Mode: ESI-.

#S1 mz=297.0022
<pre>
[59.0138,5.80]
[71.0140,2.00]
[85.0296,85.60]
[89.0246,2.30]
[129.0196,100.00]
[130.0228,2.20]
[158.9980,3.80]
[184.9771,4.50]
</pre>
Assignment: Low-mass fragments fit 129.0196 C5H5O4-, 85.0296 C4H5O2-, 59.0138 C2H3O2-. Candidate ion formulas, none certain: C7H9N2O9S-, score 0.09. Collision energy 27.5.

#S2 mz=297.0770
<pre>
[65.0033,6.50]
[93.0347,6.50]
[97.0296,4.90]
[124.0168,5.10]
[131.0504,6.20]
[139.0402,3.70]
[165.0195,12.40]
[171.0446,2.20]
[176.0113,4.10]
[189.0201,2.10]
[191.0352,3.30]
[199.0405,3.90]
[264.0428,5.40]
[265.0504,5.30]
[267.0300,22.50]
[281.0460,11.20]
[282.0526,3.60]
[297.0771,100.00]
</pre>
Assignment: [M-H]- of C17H14O5; a weak lead is COc1cc(O)c2c(c1)OCC(=Cc1ccccc1O)C2=O or something close to it. Estimated probability 0.50. Collision energy 27.5.
Fragment ions: 297.0771 C17H13O5- (precursor); 282.0526 C16H10O5-•; 281.0460 C16H9O5-; 265.0504 C16H9O4-; 199.0405 C12H7O3-; 191.0352 C10H7O4-; 171.0446 C11H7O2-; 165.0195 C8H5O4-; 139.0402 C7H7O3-; 131.0504 C9H7O-; 124.0168 C6H4O3-•; 97.0296 C5H5O2-; 93.0347 C6H5O-; 65.0033 C4HO-

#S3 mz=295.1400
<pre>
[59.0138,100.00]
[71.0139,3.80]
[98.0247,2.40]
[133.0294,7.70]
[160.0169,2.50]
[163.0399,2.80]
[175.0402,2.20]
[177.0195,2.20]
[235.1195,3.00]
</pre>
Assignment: Ion C12H23O8-, likely [M+CH3COO]- of C10H20O6; structure open. Estimated probability 0.84. Collision energy 27.5.
Fragment ions: 133.0294 C8H5O2-; 59.0138 C2H3O2-

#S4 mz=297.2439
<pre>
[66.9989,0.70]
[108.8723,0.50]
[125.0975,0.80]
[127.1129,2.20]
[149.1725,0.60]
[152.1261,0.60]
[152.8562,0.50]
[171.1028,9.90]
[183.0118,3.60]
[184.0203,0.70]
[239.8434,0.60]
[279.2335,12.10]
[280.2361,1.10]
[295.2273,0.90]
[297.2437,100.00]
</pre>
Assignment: A weak lead: FA 18:1;O, C18H34O3, [M-H]-. Estimated probability 0.55. Collision energy 27.5.
Fragment ions: 297.2437 C18H33O3- (precursor); 279.2335 C18H31O2-; 171.1028 C9H15O3-; 127.1129 C8H15O-; 125.0975 C8H13O-

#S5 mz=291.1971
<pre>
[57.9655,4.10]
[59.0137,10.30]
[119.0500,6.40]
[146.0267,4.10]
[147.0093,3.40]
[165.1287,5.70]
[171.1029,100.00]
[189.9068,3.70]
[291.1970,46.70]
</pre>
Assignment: Tentative composition C18H27O3-. Estimated probability 0.84. Collision energy 27.5.
Fragment ions: 291.1970 C18H27O3- (precursor); 171.1029 C9H15O3-; 165.1287 C11H17O-; 119.0500 C8H7O-; 59.0137 C2H3O2-

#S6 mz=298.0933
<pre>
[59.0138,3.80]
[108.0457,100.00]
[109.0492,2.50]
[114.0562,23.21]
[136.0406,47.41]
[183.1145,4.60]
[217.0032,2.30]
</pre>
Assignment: Ion C13H16NO7-, likely [M-H]- of C13H17NO7; structure open. Estimated probability 0.88. Collision energy 27.5.
Fragment ions: 136.0406 C7H6NO2-; 114.0562 C5H8NO2-; 108.0457 C6H6NO-

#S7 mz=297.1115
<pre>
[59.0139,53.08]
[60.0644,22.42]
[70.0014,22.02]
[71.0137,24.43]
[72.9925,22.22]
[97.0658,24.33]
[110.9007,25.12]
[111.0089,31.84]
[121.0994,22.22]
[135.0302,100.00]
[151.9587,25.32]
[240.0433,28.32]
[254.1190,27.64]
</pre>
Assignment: Low-mass fragments fit 111.0089 C5H3O3-, 72.9925 C2HO3-, 71.0137 C3H3O2-, 59.0139 C2H3O2-. Candidate ion formulas, none certain: C11H22O7P-, score 0.22. Collision energy 27.5.

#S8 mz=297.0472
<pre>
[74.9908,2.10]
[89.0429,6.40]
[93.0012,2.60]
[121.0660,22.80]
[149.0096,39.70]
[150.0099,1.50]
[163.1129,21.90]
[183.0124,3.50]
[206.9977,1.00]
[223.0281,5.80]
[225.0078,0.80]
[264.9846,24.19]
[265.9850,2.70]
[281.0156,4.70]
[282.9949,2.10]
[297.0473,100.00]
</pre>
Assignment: Unknown. Collision energy 27.5.

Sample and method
Species named by the depositors: Aconitum carmichaelii
Mass spectrometer: Q Exactive
Study: Reference metabolome of Aconitum carmichaelii, several tissues, redundant spectra removed
